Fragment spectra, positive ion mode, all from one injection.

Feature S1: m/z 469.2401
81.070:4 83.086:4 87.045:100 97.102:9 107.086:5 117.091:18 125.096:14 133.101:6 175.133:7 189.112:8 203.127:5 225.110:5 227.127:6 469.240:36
Ion formula probably C22H38NaO9+. Eluted at 253 s.
Peaks:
  469.240 precursor
  227.127 C12H19O4+
  225.110 C10H18NaO4+
  203.127 C10H19O4+
  189.112 C9H17O4+
  175.133 C9H19O3+
  125.096 C8H13O+
  117.091 C6H13O2+
  107.086 C8H11+
  97.102 C7H13+
  87.045 C4H7O2+
  83.086 C6H11+
  81.070 C6H9+

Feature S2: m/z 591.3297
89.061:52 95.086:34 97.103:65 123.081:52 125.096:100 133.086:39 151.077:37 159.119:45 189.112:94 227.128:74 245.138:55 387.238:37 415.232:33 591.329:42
By mass alone: 125.096 C8H13O+, 123.081 C8H11O+, 95.086 C7H11+. Eluted at 258 s.

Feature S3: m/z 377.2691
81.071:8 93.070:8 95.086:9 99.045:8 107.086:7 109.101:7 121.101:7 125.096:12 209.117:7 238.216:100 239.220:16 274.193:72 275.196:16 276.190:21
Ion formula probably C23H37O4+. A better scan would help confirm this. Much of the strong signal is not assigned to this ion. Eluted at 256 s.

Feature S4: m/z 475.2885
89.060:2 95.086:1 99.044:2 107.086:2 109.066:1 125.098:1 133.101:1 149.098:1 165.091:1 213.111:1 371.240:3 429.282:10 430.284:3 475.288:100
Ion formula probably C22H44NaO9+. This ion alone may not settle the call. Eluted at 256 s.
Peaks:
  475.288 precursor
  429.282 C21H42NaO7+ (CH2O2 lost)
  371.240 C18H36NaO6+
  165.091 C10H13O2+
  107.086 C8H11+
  99.044 C5H7O2+
  95.086 C7H11+
  89.060 C4H9O2+

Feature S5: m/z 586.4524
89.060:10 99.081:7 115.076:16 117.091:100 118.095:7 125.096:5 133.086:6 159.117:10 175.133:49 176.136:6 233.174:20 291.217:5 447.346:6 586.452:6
Ion formula probably C29H64NO10+. This spectrum alone may not be enough to confirm it. Eluted at 255 s.
Peaks:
  586.452 precursor
  291.217 C15H31O5+
  233.174 C12H25O4+
  175.133 C9H19O3+
  159.117 C12H15+
  125.096 C8H13O+
  117.091 C6H13O2+
  115.076 C6H11O2+
  99.081 C6H11O+
  89.060 C4H9O2+

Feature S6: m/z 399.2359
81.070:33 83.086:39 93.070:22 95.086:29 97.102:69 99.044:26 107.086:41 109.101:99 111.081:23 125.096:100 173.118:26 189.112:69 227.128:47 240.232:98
By mass alone: 173.118 C9H17O3+, 125.096 C8H13O+, 111.081 C7H11O+, 109.101 C8H13+, 107.086 C8H11+, 99.044 C5H7O2+, 97.102 C7H13+, 95.086 C7H11+, 93.070 C7H9+, 83.086 C6H11+, 81.070 C6H9+. Eluted at 256 s.

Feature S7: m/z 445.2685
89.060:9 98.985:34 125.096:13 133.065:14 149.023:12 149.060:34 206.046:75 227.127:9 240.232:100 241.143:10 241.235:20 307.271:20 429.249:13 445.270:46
[M+Na]+ of C20H42N2O5S; a weak lead is CCCCCCCCCCCC(=O)NCCC[N+](C)(C)CC(O)CS(=O)(=O)[O-] or something close to it. A better scan would help confirm this. Eluted at 257 s.
Peaks:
  445.270 precursor
  307.271 C17H36N2NaO+
  241.143 C13H21O4+
  240.232 C15H30NO+
  149.060 C9H9O2+
  149.023 C8H5O3+
  133.065 C9H9O+
  125.096 C8H13O+
Possible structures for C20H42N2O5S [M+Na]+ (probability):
  CCCCCCCCCCCC(=O)NCCC[N+](C)(C)CC(O)CS(=O)(=O)[O-] (0.53)
  something else (0.47)

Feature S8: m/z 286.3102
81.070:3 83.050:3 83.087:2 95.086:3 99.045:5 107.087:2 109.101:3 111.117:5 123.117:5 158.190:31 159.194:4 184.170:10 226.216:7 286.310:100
Ion formula probably C18H40NO+. Eluted at 257 s.
Peaks:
  286.310 precursor
  158.190 C10H24N+
  123.117 C9H15+
  111.117 C8H15+
  109.101 C8H13+
  95.086 C7H11+
  81.070 C6H9+

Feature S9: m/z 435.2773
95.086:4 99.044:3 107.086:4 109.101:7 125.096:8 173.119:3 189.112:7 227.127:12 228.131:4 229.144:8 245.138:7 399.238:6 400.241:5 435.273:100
Ion formula probably C21H40NO8+. What was isolated is the M+1 isotope of that ion. Eluted at 257 s.

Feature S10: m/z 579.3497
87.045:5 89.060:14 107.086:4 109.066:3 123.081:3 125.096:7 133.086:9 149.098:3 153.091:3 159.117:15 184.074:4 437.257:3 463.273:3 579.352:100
Ion formula probably C32H51O9+. A better scan would help confirm this. Eluted at 257 s.

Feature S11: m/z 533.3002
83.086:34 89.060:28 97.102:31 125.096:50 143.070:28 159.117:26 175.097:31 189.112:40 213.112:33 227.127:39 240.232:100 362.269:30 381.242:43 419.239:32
By mass alone: 159.117 C12H15+, 143.070 C7H11O3+, 125.096 C8H13O+, 97.102 C7H13+, 89.060 C4H9O2+, 83.086 C6H11+. Eluted at 256 s.

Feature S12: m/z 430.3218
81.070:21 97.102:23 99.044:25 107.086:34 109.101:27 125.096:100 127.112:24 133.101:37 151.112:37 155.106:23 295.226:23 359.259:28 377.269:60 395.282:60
By mass alone: 151.112 C10H15O+, 127.112 C8H15O+, 125.096 C8H13O+, 109.101 C8H13+, 107.086 C8H11+, 99.044 C5H7O2+, 97.102 C7H13+, 81.070 C6H9+. Eluted at 256 s.

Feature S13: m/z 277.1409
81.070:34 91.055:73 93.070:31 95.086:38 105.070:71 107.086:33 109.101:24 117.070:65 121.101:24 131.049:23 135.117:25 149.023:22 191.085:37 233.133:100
By mass alone: 135.117 C10H15+, 121.101 C9H13+, 109.101 C8H13+, 107.086 C8H11+, 105.070 C8H9+, 95.086 C7H11+, 93.070 C7H9+, 91.055 C7H7+, 81.070 C6H9+. Eluted at 255 s.

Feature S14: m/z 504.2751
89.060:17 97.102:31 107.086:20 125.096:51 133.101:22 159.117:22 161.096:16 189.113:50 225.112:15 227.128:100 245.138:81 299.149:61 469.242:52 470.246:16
By mass alone: 159.117 C12H15+, 125.096 C8H13O+, 107.086 C8H11+, 97.102 C7H13+, 89.060 C4H9O2+. Eluted at 252 s.

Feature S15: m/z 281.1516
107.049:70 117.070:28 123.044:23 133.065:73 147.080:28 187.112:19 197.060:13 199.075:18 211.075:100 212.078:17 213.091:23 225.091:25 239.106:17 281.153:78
Ranked ion formulas (unconfirmed): C11H25N2O4S+, score 0.45. Neutral losses: C3H6 to 239.106. By mass alone: 123.044 C7H7O2+, 117.070 C9H9+, 107.049 C7H7O+. Eluted at 257 s.

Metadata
Source given for the study: drinking fountain
MS platform: Q Exactive
Preparation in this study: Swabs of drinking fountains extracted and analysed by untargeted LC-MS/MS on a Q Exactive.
Material: drinking fountain swab
Setting: public drinking fountain
Study: Wide MS Course Human Habitat Group 5
